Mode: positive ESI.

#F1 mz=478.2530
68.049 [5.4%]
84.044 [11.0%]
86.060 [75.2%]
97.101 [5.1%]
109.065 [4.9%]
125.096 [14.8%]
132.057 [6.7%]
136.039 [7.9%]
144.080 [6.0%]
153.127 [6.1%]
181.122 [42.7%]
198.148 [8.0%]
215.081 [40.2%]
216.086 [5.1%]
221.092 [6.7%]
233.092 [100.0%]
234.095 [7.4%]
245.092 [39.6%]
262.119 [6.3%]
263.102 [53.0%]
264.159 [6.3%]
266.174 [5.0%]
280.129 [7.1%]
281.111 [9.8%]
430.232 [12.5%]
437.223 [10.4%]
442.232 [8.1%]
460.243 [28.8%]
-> C24H36N3O7+; most likely C24H35N3O7 as [M+H]+. No structure assigned. Estimated probability 0.76. Observed at 276 s.
Fragment ions: m/z 68.049 C4H6N+; m/z 84.044 C4H6NO+; m/z 86.060 C4H8NO+; m/z 97.101 C7H13+; m/z 109.065 C7H9O+; m/z 125.096 C8H13O+; m/z 136.039 C7H6NO2+; m/z 144.080 C10H10N+; m/z 153.127 C10H17O+; m/z 181.122 C11H17O2+; m/z 198.148 C11H20NO2+; m/z 215.081 C12H11N2O2+; m/z 221.092 C11H13N2O3+; m/z 233.092 C12H13N2O3+; m/z 245.092 C13H13N2O3+; m/z 263.102 C13H15N2O4+; m/z 264.159 C15H22NO3+; m/z 266.174 C15H24NO3+; m/z 280.129 C13H18N3O4+; m/z 430.232 C23H32N3O5+ loss of CH4O2; m/z 442.232 C24H32N3O5+ loss of 2 H2O; m/z 460.243 C24H34N3O6+ loss of H2O

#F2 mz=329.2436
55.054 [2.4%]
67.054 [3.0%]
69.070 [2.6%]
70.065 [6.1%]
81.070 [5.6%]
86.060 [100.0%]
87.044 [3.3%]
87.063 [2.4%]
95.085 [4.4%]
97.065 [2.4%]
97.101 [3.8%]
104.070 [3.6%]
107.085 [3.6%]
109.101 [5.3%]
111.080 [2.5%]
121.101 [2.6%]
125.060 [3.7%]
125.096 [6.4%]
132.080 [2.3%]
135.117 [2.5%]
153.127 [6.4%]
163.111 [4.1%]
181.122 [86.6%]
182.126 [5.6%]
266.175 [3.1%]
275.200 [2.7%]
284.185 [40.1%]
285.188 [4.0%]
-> Mass differences fit C2H7N to 284.185. Fragments with one fitting formula: 153.127 C10H17O+, 125.096 C8H13O+, 109.101 C8H13+, 86.060 C4H8NO+, 81.070 C6H9+, 70.065 C4H8N+. Candidate ion formulas, none certain: C17H33N2O4+, score 0.17. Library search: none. Observed at 274 s.

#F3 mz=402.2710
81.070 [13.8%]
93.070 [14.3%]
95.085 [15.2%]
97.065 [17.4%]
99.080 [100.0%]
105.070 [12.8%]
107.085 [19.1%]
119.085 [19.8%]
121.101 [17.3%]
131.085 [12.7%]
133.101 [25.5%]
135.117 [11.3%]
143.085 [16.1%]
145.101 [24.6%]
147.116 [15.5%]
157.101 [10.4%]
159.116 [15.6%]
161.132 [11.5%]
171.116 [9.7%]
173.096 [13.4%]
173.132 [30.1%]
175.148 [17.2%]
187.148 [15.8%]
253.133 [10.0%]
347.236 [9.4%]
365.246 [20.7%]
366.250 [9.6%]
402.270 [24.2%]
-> Best ion formula, uncertain: C25H37O4+. The selected precursor is its M+1 isotope peak. Estimated probability 0.59. Observed at 277 s.

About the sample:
Source given for the study: Alternaria
Instrument: Q Exactive
Sample metadata: time: 3 weeks; extract: ethyl acetate; material: fungal culture extract; method: C18 reverse phase, positive ESI, Q Exactive
Dataset: Chemical and Genetic Fungal Diversity
Keywords: LCMS, ALTERNARIA
Accession: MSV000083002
